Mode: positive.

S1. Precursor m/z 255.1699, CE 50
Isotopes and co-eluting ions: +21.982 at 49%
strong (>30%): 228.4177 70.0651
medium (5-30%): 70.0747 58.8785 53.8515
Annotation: Ion formula C13H23N2O3+; adduct and structure open. This scan alone may not settle the call. Much of the strong signal is not assigned to this ion. Retention time: 17.9 min.

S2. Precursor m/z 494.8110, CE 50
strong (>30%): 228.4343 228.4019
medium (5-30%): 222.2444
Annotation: Reads as inorganic or metal-containing ion. This scan alone may not settle the call. Retention time: 18.8 min.

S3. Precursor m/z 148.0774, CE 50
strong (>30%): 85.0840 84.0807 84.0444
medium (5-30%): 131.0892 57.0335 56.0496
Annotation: By mass alone: 84.0807 C5H10N+, 57.0335 C3H5O+, 56.0496 C3H6N+. Often a marker: 84.0807 (lysine or pipecolate immonium); isomers are possible. Formula: undetermined. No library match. The spectrum may be mixed. Retention time: 16.8 min.

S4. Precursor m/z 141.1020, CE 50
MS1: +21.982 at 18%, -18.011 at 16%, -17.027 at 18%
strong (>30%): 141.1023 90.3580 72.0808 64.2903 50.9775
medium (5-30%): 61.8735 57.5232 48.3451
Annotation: Ion formula C7H13N2O+; adduct and structure open. This scan alone may not settle the call. Much of the strong signal is not assigned to this ion. Retention time: 17.6 min.

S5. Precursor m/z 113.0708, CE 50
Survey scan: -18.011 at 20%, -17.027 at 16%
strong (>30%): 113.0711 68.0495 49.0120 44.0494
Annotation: Likely formula C5H8N2O ([M+H]+, ion C5H9N2O+). Retention time: 19.6 min.
Assigned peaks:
  44.0494 C2H6N+ loss of C3H3NO
  68.0495 C4H6N+ loss of CH3NO
  113.0711 C5H9N2O+ (precursor)

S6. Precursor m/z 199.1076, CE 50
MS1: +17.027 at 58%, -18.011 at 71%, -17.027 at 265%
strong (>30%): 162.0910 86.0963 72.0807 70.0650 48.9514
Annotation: Likely formula C9H14N2O3 ([M+H]+, ion C9H15N2O3+). Retention time: 17.1 min.
Assigned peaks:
  70.0650 C4H8N+ loss of C5H7NO3
  72.0807 C4H10N+ loss of C5H5NO3
  86.0963 C5H12N+ loss of C4H3NO3

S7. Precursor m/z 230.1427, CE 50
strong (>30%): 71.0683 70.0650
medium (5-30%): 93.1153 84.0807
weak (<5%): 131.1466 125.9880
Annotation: By mass alone: 84.0807 C5H10N+, 70.0650 C4H8N+. Often a marker: 70.0650 (proline immonium); isomers are possible. Formula: undetermined. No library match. The spectrum may be mixed. Retention time: 17.3 min.

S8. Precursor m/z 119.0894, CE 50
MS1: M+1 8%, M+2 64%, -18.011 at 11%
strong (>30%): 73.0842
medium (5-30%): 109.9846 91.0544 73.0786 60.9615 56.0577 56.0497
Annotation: Losses from the precursor: CH2O2 to 73.0842. Formula: undetermined. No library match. Retention time: 18.7 min.

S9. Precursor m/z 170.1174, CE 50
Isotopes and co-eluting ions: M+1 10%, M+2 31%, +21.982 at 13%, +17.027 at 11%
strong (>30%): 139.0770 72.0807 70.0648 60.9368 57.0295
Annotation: Likely formula C9H15NO2 ([M+H]+, ion C9H16NO2+). Retention time: 17.1 min.
Assigned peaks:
  70.0648 C4H8N+ loss of C5H8O2
  72.0807 C4H10N+ loss of C5H6O2

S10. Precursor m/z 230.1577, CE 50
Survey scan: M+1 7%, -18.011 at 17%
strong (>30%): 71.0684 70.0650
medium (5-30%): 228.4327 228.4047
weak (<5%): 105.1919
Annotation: Ion formula C11H21N2O3+; adduct and structure open. What was isolated is the M+1 isotope of that ion. Retention time: 19.0 min.

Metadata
Sample origin: Escherichia coli
Mass spectrometer: Thermo Orbitrap Exploris 240
Sample: strain: clinical isolate; material: culture supernatant; dose: 4x MIC; time: 2 h
Project: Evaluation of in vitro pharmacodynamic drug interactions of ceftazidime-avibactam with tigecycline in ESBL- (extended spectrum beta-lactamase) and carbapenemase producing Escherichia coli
